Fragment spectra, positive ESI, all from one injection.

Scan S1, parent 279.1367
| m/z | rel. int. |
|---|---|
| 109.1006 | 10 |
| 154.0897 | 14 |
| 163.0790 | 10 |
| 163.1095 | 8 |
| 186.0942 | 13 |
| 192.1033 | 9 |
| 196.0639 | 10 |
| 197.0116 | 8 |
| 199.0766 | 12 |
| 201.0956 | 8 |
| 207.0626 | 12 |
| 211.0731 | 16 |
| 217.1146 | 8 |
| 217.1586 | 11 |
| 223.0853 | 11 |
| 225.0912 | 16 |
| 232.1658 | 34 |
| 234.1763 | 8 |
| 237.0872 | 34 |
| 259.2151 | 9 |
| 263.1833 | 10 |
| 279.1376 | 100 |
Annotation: Composition C19H19O2+; not identified further. This scan alone may not settle the call. tR 3.4 min.

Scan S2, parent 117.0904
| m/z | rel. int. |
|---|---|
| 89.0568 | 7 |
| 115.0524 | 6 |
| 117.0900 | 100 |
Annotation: Tentative composition C6H13O2+. This scan alone may not settle the call. tR 3.4 min.

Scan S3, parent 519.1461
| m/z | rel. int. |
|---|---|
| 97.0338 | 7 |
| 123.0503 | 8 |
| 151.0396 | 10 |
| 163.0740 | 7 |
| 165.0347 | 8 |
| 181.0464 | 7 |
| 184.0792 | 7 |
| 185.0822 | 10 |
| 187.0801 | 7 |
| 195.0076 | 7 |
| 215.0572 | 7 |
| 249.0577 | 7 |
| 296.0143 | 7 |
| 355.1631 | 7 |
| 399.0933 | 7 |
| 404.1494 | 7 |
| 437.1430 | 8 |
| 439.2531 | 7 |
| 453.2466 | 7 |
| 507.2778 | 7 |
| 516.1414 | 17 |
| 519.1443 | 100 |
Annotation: Tentative composition C23H28NaO12+. This ion alone may not settle the call. tR 3.3 min.

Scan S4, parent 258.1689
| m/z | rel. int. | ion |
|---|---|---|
| 95.0853 | 18 | C7H11+ loss of C6H13NO4 |
| 99.0041 | 9 |  |
| 99.0803 | 8 | C6H11O+ loss of C7H13NO3 |
| 104.0696 | 33 | C4H10NO2+ loss of C9H14O2 |
| 109.1003 | 13 | C8H13+ loss of C5H11NO4 |
| 123.0784 | 8 | C8H11O+ loss of C5H13NO3 |
| 127.1451 | 10 |  |
| 134.0906 | 8 |  |
| 137.0606 | 14 | C8H9O2+ loss of C5H15NO2 |
| 137.0939 | 13 | C9H13O+ loss of C4H11NO3 |
| 155.1059 | 100 | C9H15O2+ loss of C4H9NO2 |
| 165.1241 | 8 |  |
| 201.1086 | 13 |  |
| 202.0440 | 8 |  |
| 225.1453 | 20 |  |
| 229.0900 | 10 |  |
| 240.1591 | 18 | C13H22NO3+ loss of H2O |
| 243.1666 | 8 |  |
| 256.0973 | 9 |  |
| 256.1355 | 8 |  |
| 256.1705 | 10 |  |
| 258.1680 | 48 | precursor |
Annotation: Tentative composition C13H24NO4+. (p = 0.71). tR 3.4 min.

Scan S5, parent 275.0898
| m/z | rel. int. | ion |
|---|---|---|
| 101.0581 | 15 | C5H9O2+ loss of C10H6O3 |
| 106.0755 | 9 |  |
| 107.0488 | 100 | C7H7O+ loss of C8H8O4 |
| 115.0502 | 10 |  |
| 116.0590 | 9 |  |
| 116.0740 | 8 |  |
| 123.0449 | 8 | C7H7O2+ loss of C8H8O3 |
| 131.0462 | 8 |  |
| 139.0682 | 8 |  |
| 169.0479 | 14 | C8H9O4+ loss of C7H6O |
| 183.1391 | 8 |  |
| 195.0603 | 9 |  |
| 197.1141 | 10 |  |
| 201.1275 | 13 |  |
| 211.1277 | 9 |  |
| 214.1369 | 8 |  |
| 219.1349 | 8 |  |
| 221.1141 | 10 |  |
| 222.0878 | 10 |  |
| 239.1328 | 8 |  |
| 273.1652 | 9 |  |
| 275.0927 | 9 | precursor |
Annotation: Tentative composition C15H15O5+. (p = 0.87). tR 3.1 min.
Structure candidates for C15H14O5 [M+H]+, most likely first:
  phloretin, O=C(CCc1ccc(O)cc1)c1c(O)cc(O)cc1O: 0.25
  something else: 0.75

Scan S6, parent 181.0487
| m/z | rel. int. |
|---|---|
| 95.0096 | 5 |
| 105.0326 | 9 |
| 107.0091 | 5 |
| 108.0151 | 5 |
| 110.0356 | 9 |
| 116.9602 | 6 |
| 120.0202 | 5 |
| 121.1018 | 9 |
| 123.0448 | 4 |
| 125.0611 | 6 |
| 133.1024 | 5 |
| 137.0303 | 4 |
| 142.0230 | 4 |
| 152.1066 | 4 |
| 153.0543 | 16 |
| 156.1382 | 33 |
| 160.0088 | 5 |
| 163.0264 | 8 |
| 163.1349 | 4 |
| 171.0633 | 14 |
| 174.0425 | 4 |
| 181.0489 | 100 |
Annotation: Tentative composition C9H9O4+. May be an in-source fragment. tR 3.2 min.

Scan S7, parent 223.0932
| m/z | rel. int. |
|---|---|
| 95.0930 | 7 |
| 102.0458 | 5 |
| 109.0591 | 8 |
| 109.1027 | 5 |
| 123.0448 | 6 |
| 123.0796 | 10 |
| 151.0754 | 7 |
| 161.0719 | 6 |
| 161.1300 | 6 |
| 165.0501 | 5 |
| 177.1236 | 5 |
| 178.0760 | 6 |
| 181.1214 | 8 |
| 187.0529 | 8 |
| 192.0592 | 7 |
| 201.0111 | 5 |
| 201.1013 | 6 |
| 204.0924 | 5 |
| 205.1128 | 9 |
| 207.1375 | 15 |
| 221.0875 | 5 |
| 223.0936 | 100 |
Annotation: Tentative composition C10H16NaO4+. This ion alone may not settle the call. tR 3.4 min.

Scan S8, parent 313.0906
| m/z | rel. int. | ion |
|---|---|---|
| 105.0326 | 32 | C7H5O+ |
| 107.0479 | 20 | C7H7O+ |
| 108.0216 | 14 |  |
| 111.0467 | 15 |  |
| 125.0577 | 12 | C7H9O2+ loss of C7H8O6 |
| 127.0382 | 15 | C6H7O3+ loss of C8H10O5 |
| 127.0748 | 12 | C7H11O2+ loss of C7H6O6 |
| 133.0993 | 13 | C10H13+ loss of C4H4O8 |
| 147.0806 | 12 | C10H11O+ loss of C4H6O7 |
| 149.0599 | 100 | C9H9O2+ loss of C5H8O6 |
| 151.0382 | 90 | C8H7O3+ loss of C6H10O5 |
| 152.0368 | 11 |  |
| 157.1024 | 13 |  |
| 177.0868 | 10 |  |
| 279.1393 | 24 |  |
| 293.1753 | 14 |  |
| 295.0802 | 57 | C14H15O7+ loss of H2O |
| 296.0822 | 12 |  |
| 297.2049 | 11 |  |
| 311.1493 | 11 |  |
| 311.1814 | 15 |  |
| 313.0932 | 13 | precursor |
Annotation: Tentative composition C14H17O8+. (p = 0.60). tR 3.3 min.

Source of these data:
Source: Homo sapiens
Acquired on: maXis
Preparation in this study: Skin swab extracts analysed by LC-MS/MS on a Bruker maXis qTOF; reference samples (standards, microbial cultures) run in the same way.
Sample: material: skin swab
Study: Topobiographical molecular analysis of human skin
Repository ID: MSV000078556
